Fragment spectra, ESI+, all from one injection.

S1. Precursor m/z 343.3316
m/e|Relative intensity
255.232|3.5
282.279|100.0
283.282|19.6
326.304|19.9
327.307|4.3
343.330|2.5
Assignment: C20H43N2O2+; most likely C20H42N2O2 as [M+H]+. No structure assigned. Confidence 0.99. Observed at 7.4 min.
Ranked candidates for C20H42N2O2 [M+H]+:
N-[2-(2-hydroxyethylamino)ethyl]hexadecanamide, CCCCCCCCCCCCCCCC(=O)NCCNCCO: 30%
CCCCCCCCCCCCCCCC(=O)N(CCN)CCO (in silico): 9%
none of these: 61%
Assigned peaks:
282.279 = C18H36NO+
326.304 = C20H40NO2+
343.330 = precursor

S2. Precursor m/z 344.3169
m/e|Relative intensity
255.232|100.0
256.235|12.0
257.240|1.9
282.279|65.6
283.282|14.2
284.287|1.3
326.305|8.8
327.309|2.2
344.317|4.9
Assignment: Tentative composition C20H42NO3+. Confidence 0.74. Observed at 7.5 min.
Assigned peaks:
255.232 = C16H31O2+
282.279 = C18H36NO+
326.305 = C20H40NO2+
344.317 = precursor

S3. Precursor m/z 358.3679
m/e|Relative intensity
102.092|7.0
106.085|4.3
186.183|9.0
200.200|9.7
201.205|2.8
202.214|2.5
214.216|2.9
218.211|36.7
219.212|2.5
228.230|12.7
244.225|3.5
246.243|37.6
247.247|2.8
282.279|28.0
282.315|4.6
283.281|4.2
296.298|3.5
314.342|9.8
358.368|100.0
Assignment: C22H48NO2+; most likely C22H48NO2 as [M]+. No structure assigned. Likely class: Organonitrogen compounds. Confidence 0.83. Observed at 7.5 min.
Assigned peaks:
102.092 = C5H12NO+
106.085 = C4H12NO2+
186.183 = C11H24NO+
200.200 = C12H26NO+
202.214 = C12H28NO+
214.216 = C13H28NO+
218.211 = C12H28NO2+
228.230 = C14H30NO+
244.225 = C14H30NO2+
246.243 = C14H32NO2+
282.315 = C19H40N+
296.298 = C19H38NO+
314.342 = C20H44NO+
358.368 = precursor

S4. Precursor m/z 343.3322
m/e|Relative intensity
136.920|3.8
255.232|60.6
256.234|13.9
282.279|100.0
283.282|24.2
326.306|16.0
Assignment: C20H43N2O2+; most likely C20H42N2O2 as [M+H]+. No structure assigned. Confidence 0.97. Observed at 7.5 min.
Ranked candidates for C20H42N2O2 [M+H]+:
N-[2-(2-hydroxyethylamino)ethyl]hexadecanamide, CCCCCCCCCCCCCCCC(=O)NCCNCCO: 30%
CCCCCCCCCCCCCCCC(=O)N(CCN)CCO (in silico): 9%
none of these: 61%
Assigned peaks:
255.232 = C16H31O2+
282.279 = C18H36NO+
326.306 = C20H40NO2+

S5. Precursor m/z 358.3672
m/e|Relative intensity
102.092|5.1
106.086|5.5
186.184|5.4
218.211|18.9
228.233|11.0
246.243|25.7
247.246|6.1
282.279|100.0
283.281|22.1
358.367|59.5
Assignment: Tentative composition C22H48NO2+. A better scan would help confirm this. Some main peaks are unassigned, so the spectrum may be mixed. Observed at 7.5 min.

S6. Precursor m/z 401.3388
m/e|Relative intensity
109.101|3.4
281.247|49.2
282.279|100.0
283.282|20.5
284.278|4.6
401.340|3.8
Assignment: Tentatively CCCCCCCCCCCCCCCC(=O)NCCN(CCO)CC(=O)O or a related isomer (C22H44N2O4, [M+H]+). Likely class: Carboxylic acids and derivatives. Confidence 0.62. Observed at 7.7 min.
Ranked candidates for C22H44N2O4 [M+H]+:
CCCCCCCCCCCCCCCC(=O)NCCN(CCO)CC(=O)O: 62%
none of these: 38%
Assigned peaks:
281.247 = C18H33O2+
282.279 = C18H36NO+
401.340 = precursor

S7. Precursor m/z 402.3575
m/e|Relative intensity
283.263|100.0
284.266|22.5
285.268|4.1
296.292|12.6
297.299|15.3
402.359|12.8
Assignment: Tentatively 2-hexadecanoyloxyethyl-bis(2-hydroxyethyl)-methylazanium, CCCCCCCCCCCCCCCC(=O)OCC[N+](C)(CCO)CCO or a related isomer (C23H48NO4, [M]+). Confidence 0.69. Observed at 7.9 min.
Ranked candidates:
2-hexadecanoyloxyethyl-bis(2-hydroxyethyl)-methylazanium, CCCCCCCCCCCCCCCC(=O)OCC[N+](C)(CCO)CCO as [M]+: 69%
2-[2-[2-(methylamino)ethoxy]ethoxy]ethyl hexadecanoate, CCCCCCCCCCCCCCCC(=O)OCCOCCOCCNC as [M+H]+: 3%
none of these: 28%
Assigned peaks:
283.263 = C18H35O2+
296.292 = C19H38NO+
402.359 = precursor

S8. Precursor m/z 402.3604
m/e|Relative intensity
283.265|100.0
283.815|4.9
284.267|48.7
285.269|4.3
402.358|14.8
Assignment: Tentative composition C23H48NO4+. Confidence 0.63. Observed at 7.9 min.
Ranked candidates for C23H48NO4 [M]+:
2-hexadecanoyloxyethyl-bis(2-hydroxyethyl)-methylazanium, CCCCCCCCCCCCCCCC(=O)OCC[N+](C)(CCO)CCO: 47%
none of these: 53%
Assigned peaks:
283.265 = C18H35O2+
402.358 = precursor

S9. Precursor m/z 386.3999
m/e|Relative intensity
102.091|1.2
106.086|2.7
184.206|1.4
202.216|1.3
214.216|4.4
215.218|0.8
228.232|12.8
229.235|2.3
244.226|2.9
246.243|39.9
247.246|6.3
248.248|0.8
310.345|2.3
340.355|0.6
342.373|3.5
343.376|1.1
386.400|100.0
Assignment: Likely didecyl-bis(2-hydroxyethyl)azanium, CCCCCCCCCC[N+](CCO)(CCO)CCCCCCCCCC or a close isomer (C24H52NO2, [M]+). Confidence 0.73. Observed at 8.0 min.
Ranked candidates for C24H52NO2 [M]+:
didecyl-bis(2-hydroxyethyl)azanium, CCCCCCCCCC[N+](CCO)(CCO)CCCCCCCCCC: 73%
none of these: 27%
Assigned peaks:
106.086 = C4H12NO2+
214.216 = C13H28NO+
228.232 = C14H30NO+
244.226 = C14H30NO2+
246.243 = C14H32NO2+
310.345 = C21H44N+
342.373 = C22H48NO+
386.400 = precursor

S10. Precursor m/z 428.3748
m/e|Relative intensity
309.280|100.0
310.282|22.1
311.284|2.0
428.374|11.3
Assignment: Tentatively CCCCCCCCC=CCCCCCCCC(=O)OCC[N+](C)(CCO)CCO or a related isomer (C25H50NO4, [M]+). Confidence 0.59. Observed at 8.1 min.
Ranked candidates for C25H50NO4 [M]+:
CCCCCCCCC=CCCCCCCCC(=O)OCC[N+](C)(CCO)CCO: 59%
none of these: 41%
Assigned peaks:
309.280 = C20H37O2+
428.374 = precursor

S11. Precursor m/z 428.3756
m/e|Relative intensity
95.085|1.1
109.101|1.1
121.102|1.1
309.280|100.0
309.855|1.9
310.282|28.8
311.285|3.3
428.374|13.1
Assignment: Tentatively CCCCCCCCC=CCCCCCCCC(=O)OCC[N+](C)(CCO)CCO or a related isomer (C25H50NO4, [M]+). Confidence 0.59. Observed at 8.1 min.
Ranked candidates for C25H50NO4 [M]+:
CCCCCCCCC=CCCCCCCCC(=O)OCC[N+](C)(CCO)CCO: 59%
none of these: 41%
Assigned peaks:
309.280 = C20H37O2+
428.374 = precursor

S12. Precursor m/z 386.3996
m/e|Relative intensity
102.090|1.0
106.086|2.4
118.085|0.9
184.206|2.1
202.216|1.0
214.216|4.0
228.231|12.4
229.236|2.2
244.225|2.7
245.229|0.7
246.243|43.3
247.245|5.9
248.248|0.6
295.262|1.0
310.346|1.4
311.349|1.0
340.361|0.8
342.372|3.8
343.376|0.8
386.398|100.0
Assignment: Likely didecyl-bis(2-hydroxyethyl)azanium, CCCCCCCCCC[N+](CCO)(CCO)CCCCCCCCCC or a close isomer (C24H52NO2, [M]+). Confidence 0.73. Observed at 8.1 min.
Ranked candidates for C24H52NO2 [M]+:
didecyl-bis(2-hydroxyethyl)azanium, CCCCCCCCCC[N+](CCO)(CCO)CCCCCCCCCC: 73%
none of these: 27%
Assigned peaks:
106.086 = C4H12NO2+
184.206 = C12H26N+
214.216 = C13H28NO+
228.231 = C14H30NO+
244.225 = C14H30NO2+
246.243 = C14H32NO2+
342.372 = C22H48NO+
386.398 = precursor

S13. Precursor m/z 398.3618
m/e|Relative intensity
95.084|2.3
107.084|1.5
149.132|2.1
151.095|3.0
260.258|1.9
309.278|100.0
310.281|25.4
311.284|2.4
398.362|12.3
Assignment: Tentatively CCCCCCCCC=CCCCCCCCC(=O)OCC[N+](C)(C)CCO or a related isomer (C24H48NO3, [M]+). Confidence 0.58. Observed at 8.3 min.
Ranked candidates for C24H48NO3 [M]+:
CCCCCCCCC=CCCCCCCCC(=O)OCC[N+](C)(C)CCO: 58%
none of these: 42%
Assigned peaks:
309.278 = C20H37O2+
398.362 = precursor

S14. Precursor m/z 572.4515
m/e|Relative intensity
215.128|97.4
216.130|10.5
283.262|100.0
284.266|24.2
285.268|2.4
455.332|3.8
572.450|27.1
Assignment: Tentative composition C32H62NO7+. Confidence 0.67. Observed at 8.5 min.
Ranked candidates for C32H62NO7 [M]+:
CCCCCCCCCCCCCCCC(=O)OCC[N+](C)(CCO)CCOC(=O)CCCCCCCC(=O)O (in silico): 14%
none of these: 86%
Assigned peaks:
215.128 = C11H19O4+
283.262 = C18H35O2+
572.450 = precursor

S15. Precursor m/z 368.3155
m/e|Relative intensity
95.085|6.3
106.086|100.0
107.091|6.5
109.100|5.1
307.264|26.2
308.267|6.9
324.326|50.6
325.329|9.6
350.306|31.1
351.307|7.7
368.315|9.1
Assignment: Tentatively the lipid FA 18:2 amide of diethanolamine (C22H41NO3, [M+H]+). Confidence 0.53. Observed at 8.5 min.
Assigned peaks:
95.085 = C7H11+
106.086 = C4H12NO2+
109.100 = C8H13+
307.264 = C20H35O2+
324.326 = C21H42NO+
350.306 = C22H40NO2+
368.315 = precursor

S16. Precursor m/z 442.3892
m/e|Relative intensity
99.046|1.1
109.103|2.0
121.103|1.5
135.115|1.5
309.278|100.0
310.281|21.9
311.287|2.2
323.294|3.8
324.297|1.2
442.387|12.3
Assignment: Tentative formulas, best first: C26H52NO4+ (70% of fragment height). Observed at 8.5 min.

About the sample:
Study organism: Homo sapiens
Instrument: maXis
Run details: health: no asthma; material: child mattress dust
Dataset: Mattress Dust
Keywords: asthma
Accession: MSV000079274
